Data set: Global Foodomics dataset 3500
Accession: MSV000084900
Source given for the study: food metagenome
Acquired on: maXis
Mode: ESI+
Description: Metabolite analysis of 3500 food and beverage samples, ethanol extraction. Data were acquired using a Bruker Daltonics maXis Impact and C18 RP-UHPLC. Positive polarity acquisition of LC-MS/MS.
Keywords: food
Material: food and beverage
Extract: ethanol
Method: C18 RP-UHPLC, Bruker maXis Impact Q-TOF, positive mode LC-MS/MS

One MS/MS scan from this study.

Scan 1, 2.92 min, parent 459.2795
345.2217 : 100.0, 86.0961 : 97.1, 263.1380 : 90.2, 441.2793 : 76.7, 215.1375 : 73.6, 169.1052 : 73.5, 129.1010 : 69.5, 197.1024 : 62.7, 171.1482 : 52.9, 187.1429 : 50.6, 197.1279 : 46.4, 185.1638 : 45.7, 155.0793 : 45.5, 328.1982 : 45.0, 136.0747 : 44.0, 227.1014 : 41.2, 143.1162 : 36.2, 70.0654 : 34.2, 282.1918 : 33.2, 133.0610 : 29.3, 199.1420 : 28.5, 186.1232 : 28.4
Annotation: Small ions: 86.0961 C5H12N+, 70.0654 C4H8N+. Possible markers: 86.0961 (leucine or isoleucine immonium), 70.0654 (proline immonium).
